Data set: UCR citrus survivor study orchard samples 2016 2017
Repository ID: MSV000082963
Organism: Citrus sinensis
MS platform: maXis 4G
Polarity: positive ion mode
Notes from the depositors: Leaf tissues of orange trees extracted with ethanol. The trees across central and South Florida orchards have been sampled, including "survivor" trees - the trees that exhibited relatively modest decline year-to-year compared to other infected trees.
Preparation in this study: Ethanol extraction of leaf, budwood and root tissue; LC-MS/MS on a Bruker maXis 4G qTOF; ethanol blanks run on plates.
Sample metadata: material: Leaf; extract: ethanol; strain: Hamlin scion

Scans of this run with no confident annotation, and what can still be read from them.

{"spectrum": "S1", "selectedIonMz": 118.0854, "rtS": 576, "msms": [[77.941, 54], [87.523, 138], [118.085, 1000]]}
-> Composition C5H12NO2+; not identified further. A better scan would help confirm this.

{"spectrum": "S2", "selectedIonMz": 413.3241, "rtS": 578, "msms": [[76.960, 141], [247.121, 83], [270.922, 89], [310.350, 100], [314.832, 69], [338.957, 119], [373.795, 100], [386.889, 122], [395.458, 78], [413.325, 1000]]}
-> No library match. No confident formula.

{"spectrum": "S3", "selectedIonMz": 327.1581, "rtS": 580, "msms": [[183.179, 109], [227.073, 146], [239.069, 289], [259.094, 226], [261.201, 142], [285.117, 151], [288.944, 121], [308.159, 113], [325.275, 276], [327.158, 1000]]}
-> Ion C20H23O4+, likely [M+H]+ of C20H22O4; structure open.

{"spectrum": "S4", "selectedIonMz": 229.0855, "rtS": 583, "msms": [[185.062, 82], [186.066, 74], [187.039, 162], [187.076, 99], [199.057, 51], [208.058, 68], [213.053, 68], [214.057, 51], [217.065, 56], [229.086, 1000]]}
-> Composition C14H13O3+; not identified further.

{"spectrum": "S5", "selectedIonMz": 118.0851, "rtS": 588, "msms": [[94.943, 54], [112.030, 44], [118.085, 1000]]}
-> Composition C5H12NO2+; not identified further. A better scan would help confirm this.

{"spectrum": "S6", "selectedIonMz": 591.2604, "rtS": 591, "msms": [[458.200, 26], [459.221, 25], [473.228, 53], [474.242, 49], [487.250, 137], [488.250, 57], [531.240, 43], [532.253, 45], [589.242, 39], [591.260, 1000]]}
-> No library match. No confident formula. Neutral losses: C2H4O2 to 531.240, C5H8O4 to 459.221.

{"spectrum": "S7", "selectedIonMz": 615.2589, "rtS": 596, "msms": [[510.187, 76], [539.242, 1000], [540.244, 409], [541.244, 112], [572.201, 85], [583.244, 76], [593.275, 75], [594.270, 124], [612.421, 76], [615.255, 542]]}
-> Tentative composition C34H40NaO9+. A better scan would help confirm this.

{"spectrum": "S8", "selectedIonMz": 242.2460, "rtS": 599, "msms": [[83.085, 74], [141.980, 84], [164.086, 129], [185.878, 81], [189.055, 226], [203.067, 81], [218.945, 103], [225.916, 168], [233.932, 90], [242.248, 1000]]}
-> Tentative composition C15H32NO+. A better scan would help confirm this.

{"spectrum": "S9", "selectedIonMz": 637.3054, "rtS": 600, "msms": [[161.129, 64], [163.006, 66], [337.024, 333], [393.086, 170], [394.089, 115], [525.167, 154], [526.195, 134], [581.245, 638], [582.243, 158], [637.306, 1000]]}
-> Tentative composition C23H46N6NaO13+. A better scan would help confirm this.

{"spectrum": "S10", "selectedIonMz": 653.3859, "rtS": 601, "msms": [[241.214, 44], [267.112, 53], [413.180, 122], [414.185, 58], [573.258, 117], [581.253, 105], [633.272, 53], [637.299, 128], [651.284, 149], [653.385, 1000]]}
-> Composition C33H58NaO11+; not identified further. A better scan would help confirm this.

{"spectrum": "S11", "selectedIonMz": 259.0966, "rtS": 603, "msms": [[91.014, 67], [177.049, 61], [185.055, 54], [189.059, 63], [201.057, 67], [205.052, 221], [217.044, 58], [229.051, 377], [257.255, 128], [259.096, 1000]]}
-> Tentative composition C15H15O4+.

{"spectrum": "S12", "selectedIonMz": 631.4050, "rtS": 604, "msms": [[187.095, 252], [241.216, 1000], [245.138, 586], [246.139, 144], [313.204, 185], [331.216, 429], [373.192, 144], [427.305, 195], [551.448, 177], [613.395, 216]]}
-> Ion C33H59O11+, likely [M+H]+ of C33H58O11; structure open. This ion alone may not settle the call.
Peak assignments: 187.095 C9H15O4+; 241.216 C15H29O2+; 245.138 C12H21O5+; 427.305 C24H43O6+; 613.395 C33H57O10+

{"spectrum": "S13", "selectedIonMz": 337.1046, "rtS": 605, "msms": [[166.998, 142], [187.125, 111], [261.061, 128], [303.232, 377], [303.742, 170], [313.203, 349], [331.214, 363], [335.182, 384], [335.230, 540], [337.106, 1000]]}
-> Tentative composition C18H18NaO5+. A better scan would help confirm this. Some main peaks are unassigned, so the spectrum may be mixed.

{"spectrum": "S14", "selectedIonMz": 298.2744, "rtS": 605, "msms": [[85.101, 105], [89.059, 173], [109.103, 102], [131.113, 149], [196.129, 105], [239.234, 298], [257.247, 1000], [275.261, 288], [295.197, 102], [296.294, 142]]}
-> Tentative composition C18H36NO2+.
Peak assignments: 85.101 C6H13+; 257.247 C16H33O2+

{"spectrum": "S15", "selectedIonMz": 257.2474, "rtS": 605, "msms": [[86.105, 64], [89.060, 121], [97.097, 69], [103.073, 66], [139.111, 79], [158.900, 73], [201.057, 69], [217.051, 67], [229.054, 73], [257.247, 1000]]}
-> Tentative composition C16H33O2+.

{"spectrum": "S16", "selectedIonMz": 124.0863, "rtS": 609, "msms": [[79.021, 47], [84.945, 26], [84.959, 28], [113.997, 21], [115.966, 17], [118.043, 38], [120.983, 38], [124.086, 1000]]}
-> Tentative composition C6H10N3+. A better scan would help confirm this.

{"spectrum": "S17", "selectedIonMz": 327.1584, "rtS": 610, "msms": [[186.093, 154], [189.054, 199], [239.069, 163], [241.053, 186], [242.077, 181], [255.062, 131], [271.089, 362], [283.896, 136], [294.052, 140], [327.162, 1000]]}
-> Composition C20H23O4+; not identified further. A better scan would help confirm this. Some main peaks are unassigned, so the spectrum may be mixed.

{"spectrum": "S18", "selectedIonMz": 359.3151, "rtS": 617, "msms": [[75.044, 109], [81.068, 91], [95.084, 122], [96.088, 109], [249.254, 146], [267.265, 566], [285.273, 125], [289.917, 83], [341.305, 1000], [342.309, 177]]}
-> Probably MG 18:0, C21H42O4, as [M+H]+. Some main peaks are unassigned, so the spectrum may be mixed.

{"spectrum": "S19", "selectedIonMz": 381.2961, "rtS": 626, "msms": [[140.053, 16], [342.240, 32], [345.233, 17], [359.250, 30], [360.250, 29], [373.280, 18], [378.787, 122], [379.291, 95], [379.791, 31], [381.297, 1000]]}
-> Composition C21H42NaO4+; not identified further. This ion alone may not settle the call.

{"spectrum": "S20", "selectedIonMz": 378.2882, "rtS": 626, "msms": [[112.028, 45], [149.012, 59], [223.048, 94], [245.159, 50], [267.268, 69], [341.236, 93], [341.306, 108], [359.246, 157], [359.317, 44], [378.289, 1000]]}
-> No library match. No confident formula.

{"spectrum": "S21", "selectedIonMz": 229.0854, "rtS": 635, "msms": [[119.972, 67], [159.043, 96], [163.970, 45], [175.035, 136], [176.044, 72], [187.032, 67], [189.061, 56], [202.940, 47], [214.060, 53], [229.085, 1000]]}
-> Tentative composition C14H13O3+.

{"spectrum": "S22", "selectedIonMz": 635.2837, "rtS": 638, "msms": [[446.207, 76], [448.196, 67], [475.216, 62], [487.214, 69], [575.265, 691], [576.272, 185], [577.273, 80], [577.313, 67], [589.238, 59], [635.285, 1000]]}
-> Ion C37H39N4O6+, likely [M+H]+ of C37H38N4O6; structure open. Class: Tetrapyrroles and derivatives. A better scan would help confirm this.
Peak assignments: 575.265 C35H35N4O4+; 635.285 precursor

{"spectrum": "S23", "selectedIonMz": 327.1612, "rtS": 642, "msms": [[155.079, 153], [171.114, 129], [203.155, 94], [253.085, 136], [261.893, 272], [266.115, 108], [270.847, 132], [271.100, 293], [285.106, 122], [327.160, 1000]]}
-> Composition C20H23O4+; not identified further. A better scan would help confirm this. Some main peaks are unassigned, so the spectrum may be mixed.

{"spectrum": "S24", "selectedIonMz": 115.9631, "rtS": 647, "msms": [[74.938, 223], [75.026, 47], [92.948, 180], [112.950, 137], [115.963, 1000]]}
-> Likely inorganic or metal-containing ion. A better scan would help confirm this.

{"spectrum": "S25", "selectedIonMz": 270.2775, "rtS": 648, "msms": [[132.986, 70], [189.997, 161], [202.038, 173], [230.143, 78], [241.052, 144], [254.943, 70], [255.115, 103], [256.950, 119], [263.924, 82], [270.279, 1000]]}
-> Tentative composition C17H36NO+. A better scan would help confirm this.

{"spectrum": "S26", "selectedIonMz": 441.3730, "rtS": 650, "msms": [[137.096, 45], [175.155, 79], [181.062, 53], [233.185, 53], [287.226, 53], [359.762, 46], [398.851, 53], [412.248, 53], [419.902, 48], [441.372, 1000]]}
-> Composition C30H49O2+; not identified further. A better scan would help confirm this.

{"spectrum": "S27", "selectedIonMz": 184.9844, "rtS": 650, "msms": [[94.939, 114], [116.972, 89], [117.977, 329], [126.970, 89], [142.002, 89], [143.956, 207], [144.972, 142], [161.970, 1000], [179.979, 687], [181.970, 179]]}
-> Likely inorganic or metal-containing ion.

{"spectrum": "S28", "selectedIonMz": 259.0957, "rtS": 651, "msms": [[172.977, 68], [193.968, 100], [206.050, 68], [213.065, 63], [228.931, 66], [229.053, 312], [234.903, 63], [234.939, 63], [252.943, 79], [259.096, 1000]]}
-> Tentative composition C15H15O4+.

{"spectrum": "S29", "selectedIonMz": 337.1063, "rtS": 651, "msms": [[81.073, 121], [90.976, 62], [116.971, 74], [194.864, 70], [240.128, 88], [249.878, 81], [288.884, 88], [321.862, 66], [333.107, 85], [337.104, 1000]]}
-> Tentative composition C18H18NaO5+. A better scan would help confirm this.

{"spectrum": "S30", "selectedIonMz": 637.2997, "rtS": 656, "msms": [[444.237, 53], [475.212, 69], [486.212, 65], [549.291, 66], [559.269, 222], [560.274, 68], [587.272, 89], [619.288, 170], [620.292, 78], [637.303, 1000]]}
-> Tentative composition C37H41N4O6+. A better scan would help confirm this.
Peak assignments: 444.237 C25H34NO6+; 559.269 C35H35N4O3+; 619.288 C37H39N4O5+; 637.303 precursor

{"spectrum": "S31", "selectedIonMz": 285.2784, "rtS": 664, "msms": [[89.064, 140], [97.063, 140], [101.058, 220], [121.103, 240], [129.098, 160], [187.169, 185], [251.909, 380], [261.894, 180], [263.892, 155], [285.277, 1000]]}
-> Tentative composition C18H37O2+. A better scan would help confirm this. Some main peaks are unassigned, so the spectrum may be mixed.

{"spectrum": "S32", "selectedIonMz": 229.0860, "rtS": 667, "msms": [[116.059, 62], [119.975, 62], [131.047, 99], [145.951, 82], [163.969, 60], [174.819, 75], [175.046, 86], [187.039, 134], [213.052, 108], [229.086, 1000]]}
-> Tentative composition C14H13O3+.

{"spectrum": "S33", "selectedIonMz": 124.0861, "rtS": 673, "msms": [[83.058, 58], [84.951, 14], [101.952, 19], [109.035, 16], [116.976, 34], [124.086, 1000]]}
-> Composition C6H10N3+; not identified further. A better scan would help confirm this.

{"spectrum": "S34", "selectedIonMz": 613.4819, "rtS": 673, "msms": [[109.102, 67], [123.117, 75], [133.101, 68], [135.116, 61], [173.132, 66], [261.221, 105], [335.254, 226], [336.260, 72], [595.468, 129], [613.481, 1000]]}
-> Composition C39H65O5+; not identified further. Class: Glycerolipids.
Peak assignments: 109.102 C8H13+; 123.117 C9H15+; 133.101 C10H13+; 135.116 C10H15+; 173.132 C13H17+; 261.221 C18H29O+; 595.468 C39H63O4+; 613.481 precursor
